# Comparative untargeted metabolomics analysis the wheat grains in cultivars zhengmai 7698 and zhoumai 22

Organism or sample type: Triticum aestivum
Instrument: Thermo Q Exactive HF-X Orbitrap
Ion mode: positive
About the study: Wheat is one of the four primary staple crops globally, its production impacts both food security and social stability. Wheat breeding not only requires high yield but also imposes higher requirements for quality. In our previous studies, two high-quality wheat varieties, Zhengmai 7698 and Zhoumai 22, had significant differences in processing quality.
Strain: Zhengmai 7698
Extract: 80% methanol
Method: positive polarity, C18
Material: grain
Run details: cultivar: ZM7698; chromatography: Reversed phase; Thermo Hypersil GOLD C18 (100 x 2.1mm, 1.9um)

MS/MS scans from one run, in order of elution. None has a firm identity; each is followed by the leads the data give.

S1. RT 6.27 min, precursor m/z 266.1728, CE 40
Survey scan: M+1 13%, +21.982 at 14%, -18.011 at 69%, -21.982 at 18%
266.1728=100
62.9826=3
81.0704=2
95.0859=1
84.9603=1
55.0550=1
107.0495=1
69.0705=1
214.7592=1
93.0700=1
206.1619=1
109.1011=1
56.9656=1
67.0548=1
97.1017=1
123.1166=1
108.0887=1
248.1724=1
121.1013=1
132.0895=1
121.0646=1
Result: C13H25NNaO3+; most likely C13H25NO3 as [M+Na]+. No structure assigned. This ion alone may not settle the call.
Peaks: 55.0550: C4H7+; 67.0548: C5H7+; 69.0705: C5H9+; 81.0704: C6H9+; 93.0700: C7H9+; 95.0859: C7H11+; 97.1017: C7H13+; 107.0495: C7H7O+; 109.1011: C8H13+; 121.0646: C8H9O+; 121.1013: C9H13+; 123.1166: C9H15+; 266.1728: precursor

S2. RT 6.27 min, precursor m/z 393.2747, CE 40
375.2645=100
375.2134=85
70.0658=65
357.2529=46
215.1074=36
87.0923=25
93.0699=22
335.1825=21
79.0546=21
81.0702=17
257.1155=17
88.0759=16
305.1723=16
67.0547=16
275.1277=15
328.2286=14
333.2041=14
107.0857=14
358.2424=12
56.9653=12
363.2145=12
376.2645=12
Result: C22H37N2O4+; most likely C22H36N2O4 as [M+H]+. No structure assigned. The spectrum may be mixed.
Peaks: 67.0547: C5H7+; 70.0658: C4H8N+; 79.0546: C6H7+; 81.0702: C6H9+; 87.0923: C4H11N2+; 88.0759: C4H10NO+; 93.0699: C7H9+; 107.0857: C8H11+; 215.1074: C14H15O2+; 328.2286: C21H30NO2+ loss of CH7NO2; 375.2645: C22H35N2O3+ loss of H2O

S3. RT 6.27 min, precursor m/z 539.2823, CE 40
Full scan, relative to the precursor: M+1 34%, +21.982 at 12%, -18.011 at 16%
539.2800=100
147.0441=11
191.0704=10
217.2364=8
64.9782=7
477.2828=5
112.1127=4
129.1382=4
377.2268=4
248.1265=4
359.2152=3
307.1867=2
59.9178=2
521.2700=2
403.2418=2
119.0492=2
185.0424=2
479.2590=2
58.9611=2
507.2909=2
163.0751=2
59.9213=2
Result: Low-mass fragments fit 112.1127 C7H14N+. No confident formula. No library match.

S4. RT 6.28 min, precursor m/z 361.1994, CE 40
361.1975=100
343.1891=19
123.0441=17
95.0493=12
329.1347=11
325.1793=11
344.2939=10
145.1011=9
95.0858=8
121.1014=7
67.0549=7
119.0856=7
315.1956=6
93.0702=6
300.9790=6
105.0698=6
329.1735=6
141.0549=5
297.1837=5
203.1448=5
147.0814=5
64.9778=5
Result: Neutral losses: H2O to 343.1891, 2 H2O to 325.1793, CH2O2 to 315.1956. Low-mass fragments fit 145.1011 C11H13+, 141.0549 C7H9O3+, 121.1014 C9H13+, 119.0856 C9H11+, 105.0698 C8H9+, 95.0858 C7H11+, 95.0493 C6H7O+, 93.0702 C7H9+, 67.0549 C5H7+. No confident formula. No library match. The spectrum may be mixed.

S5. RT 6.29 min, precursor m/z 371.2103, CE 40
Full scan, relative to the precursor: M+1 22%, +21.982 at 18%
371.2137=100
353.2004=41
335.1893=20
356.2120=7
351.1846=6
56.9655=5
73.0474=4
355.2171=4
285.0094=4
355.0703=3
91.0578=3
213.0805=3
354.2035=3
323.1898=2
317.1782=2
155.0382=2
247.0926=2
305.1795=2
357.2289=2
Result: Reads as calcium adduct ion (CaC18H35O5+).

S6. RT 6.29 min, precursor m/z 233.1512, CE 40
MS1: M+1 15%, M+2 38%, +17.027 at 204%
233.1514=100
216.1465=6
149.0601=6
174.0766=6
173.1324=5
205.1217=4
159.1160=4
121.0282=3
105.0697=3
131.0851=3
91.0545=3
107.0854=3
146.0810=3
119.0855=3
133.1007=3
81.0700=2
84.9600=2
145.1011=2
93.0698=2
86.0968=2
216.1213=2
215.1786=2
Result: Low-mass fragments fit 146.0810 C6H12NO3+, 107.0854 C8H11+, 93.0698 C7H9+, 86.0968 C5H12N+, 81.0700 C6H9+. Commonly read as 86.0968 (leucine or isoleucine immonium), though other structures fit. No confident formula. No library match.

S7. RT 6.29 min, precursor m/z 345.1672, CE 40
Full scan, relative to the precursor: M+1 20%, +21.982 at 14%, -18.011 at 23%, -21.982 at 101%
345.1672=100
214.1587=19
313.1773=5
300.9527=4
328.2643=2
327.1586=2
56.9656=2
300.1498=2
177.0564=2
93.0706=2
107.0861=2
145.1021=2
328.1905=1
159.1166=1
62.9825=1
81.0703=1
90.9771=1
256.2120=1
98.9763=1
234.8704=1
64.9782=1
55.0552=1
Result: Ion formula probably C18H26NaO5+. A better scan would help confirm this.

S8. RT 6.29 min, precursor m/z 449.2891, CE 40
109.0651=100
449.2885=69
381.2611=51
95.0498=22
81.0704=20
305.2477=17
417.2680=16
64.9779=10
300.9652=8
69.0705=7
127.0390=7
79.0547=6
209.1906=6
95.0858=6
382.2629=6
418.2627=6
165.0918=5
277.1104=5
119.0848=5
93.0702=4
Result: Low-mass fragments fit 165.0918 C10H13O2+, 109.0651 C7H9O+, 95.0858 C7H11+, 95.0498 C6H7O+, 81.0704 C6H9+, 79.0547 C6H7+, 69.0705 C5H9+. No confident formula. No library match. The spectrum may be mixed.

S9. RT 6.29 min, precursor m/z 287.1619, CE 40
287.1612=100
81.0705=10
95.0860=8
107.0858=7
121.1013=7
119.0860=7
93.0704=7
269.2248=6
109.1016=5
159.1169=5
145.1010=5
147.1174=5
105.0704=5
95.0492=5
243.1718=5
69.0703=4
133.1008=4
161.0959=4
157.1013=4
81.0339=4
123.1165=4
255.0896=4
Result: Ion formula probably C16H24NaO3+. The spectrum may be mixed.
Peaks: 69.0703: C5H9+; 81.0339: C5H5O+; 81.0705: C6H9+; 93.0704: C7H9+; 95.0492: C6H7O+; 95.0860: C7H11+; 105.0704: C8H9+; 107.0858: C8H11+; 109.1016: C8H13+; 119.0860: C9H11+; 121.1013: C9H13+; 123.1165: C9H15+; 133.1008: C10H13+; 145.1010: C11H13+; 147.1174: C11H15+; 157.1013: C12H13+; 159.1169: C12H15+; 161.0959: C11H13O+; 243.1718: C15H24NaO+ loss of CO2; 287.1612: precursor

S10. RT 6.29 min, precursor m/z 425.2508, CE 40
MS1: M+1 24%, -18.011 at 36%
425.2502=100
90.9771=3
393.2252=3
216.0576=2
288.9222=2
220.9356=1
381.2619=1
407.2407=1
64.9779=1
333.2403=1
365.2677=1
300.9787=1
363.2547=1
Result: C21H38NaO7+; most likely C21H38O7 as [M+Na]+. No structure assigned.

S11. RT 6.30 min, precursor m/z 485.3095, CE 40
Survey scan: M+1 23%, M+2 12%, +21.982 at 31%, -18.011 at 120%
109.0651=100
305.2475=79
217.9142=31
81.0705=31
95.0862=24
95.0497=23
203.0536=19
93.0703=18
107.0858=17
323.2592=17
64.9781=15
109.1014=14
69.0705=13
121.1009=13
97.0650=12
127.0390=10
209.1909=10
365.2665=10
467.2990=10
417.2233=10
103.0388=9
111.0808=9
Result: Neutral losses: H2O to 467.2990, C6H12O6 to 305.2475. Low-mass fragments fit 121.1009 C9H13+, 111.0808 C7H11O+, 109.1014 C8H13+, 109.0651 C7H9O+, 107.0858 C8H11+, 103.0388 C4H7O3+, 97.0650 C6H9O+, 95.0862 C7H11+, 95.0497 C6H7O+, 93.0703 C7H9+, 81.0705 C6H9+, 69.0705 C5H9+. No confident formula. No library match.

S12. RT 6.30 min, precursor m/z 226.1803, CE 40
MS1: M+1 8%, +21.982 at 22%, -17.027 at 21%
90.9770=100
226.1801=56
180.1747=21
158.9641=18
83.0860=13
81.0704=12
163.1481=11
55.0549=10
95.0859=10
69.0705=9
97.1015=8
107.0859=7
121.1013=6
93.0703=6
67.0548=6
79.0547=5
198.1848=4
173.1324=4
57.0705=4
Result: Ion formula probably C13H24NO2+. Much of the strong signal is not assigned to this ion.

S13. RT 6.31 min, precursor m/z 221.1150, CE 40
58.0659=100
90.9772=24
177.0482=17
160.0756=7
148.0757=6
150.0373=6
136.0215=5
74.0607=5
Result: Ion formula probably C11H18NaO3+. This ion alone may not settle the call. The spectrum may be mixed.

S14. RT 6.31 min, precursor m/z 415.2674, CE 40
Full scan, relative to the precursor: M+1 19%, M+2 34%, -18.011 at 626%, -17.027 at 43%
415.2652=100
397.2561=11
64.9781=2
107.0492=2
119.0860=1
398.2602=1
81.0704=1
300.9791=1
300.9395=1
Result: Low-mass fragments fit 119.0860 C9H11+, 107.0492 C7H7O+, 81.0704 C6H9+. No confident formula. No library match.

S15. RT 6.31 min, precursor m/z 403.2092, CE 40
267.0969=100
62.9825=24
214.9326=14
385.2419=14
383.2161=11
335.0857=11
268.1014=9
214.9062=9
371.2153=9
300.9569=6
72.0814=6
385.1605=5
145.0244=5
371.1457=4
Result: Ion formula probably C21H32NaO6+. A better scan would help confirm this. The spectrum may be mixed.

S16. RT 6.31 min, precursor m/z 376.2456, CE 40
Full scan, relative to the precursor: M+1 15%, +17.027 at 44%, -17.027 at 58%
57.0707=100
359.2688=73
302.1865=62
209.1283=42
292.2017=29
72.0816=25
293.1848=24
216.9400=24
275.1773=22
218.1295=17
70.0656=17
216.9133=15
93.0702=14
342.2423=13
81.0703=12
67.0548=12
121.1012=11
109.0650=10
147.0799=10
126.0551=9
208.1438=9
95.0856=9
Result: Low-mass fragments fit 126.0551 C6H8NO2+, 121.1012 C9H13+, 109.0650 C7H9O+, 95.0856 C7H11+, 93.0702 C7H9+, 81.0703 C6H9+, 72.0816 C4H10N+, 70.0656 C4H8N+, 67.0548 C5H7+, 57.0707 C4H9+. Commonly read as 70.0656 (proline immonium), though other structures fit. No confident formula. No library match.

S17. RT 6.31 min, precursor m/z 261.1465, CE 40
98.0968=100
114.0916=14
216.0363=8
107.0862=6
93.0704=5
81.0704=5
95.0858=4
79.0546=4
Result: Low-mass fragments fit 114.0916 C6H12NO+, 107.0862 C8H11+, 98.0968 C6H12N+, 93.0704 C7H9+. No confident formula. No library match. The spectrum may be mixed.

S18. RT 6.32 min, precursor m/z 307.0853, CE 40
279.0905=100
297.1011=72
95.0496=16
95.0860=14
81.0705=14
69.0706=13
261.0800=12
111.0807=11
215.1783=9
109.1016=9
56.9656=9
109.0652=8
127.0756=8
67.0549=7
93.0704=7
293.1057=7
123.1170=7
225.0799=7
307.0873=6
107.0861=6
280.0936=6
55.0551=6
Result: Neutral losses: CO to 279.0905. Low-mass fragments fit 127.0756 C7H11O2+, 123.1170 C9H15+, 111.0807 C7H11O+, 109.1016 C8H13+, 109.0652 C7H9O+, 107.0861 C8H11+, 95.0860 C7H11+, 95.0496 C6H7O+, 93.0704 C7H9+, 81.0705 C6H9+, 69.0706 C5H9+, 67.0549 C5H7+, 55.0551 C4H7+. No confident formula. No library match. The spectrum may be mixed.

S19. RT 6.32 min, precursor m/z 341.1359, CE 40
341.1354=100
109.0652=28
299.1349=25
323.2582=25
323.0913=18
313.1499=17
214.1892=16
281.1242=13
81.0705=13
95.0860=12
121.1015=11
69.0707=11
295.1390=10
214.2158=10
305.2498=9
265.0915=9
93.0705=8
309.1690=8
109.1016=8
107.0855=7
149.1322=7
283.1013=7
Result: Low-mass fragments fit 149.1322 C11H17+, 121.1015 C9H13+, 109.1016 C8H13+, 109.0652 C7H9O+, 107.0855 C8H11+, 95.0860 C7H11+, 93.0705 C7H9+, 81.0705 C6H9+, 69.0707 C5H9+. No confident formula. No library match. The spectrum may be mixed.

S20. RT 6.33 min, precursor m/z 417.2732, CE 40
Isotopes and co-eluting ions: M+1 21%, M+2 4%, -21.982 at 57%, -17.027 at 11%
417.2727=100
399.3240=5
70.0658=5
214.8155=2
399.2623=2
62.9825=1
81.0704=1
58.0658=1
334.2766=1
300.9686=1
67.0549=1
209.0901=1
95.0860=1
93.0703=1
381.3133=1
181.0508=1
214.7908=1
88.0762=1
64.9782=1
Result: C22H38N2NaO4+; most likely C22H38N2O4 as [M+Na]+. No structure assigned. This ion alone may not settle the call.
Peaks: 58.0658: C3H8N+; 67.0549: C5H7+; 70.0658: C4H8N+; 81.0704: C6H9+; 88.0762: C4H10NO+; 93.0703: C7H9+; 95.0860: C7H11+; 181.0508: C9H9O4+; 209.0901: C8H14N2NaO3+; 399.2623: C22H36N2NaO3+ loss of H2O; 417.2727: precursor

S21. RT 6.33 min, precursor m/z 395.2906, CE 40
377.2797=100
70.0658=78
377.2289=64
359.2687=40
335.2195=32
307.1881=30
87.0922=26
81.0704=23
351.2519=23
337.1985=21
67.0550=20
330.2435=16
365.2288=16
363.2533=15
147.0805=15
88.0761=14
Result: Ion formula probably C22H39N2O4+. The spectrum may be mixed.
Peaks: 67.0550: C5H7+; 70.0658: C4H8N+; 81.0704: C6H9+; 87.0922: C4H11N2+; 88.0761: C4H10NO+; 147.0805: C10H11O+; 330.2435: C21H32NO2+ loss of CH7NO2; 377.2797: C22H37N2O3+ loss of H2O

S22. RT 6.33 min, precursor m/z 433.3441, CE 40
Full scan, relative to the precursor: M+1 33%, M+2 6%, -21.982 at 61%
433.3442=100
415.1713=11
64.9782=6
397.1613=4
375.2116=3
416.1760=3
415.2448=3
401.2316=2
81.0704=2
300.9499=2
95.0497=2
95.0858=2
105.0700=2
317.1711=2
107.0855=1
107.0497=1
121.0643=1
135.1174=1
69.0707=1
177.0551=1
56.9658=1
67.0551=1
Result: Ion formula probably C29H46NaO+. This ion alone may not settle the call.
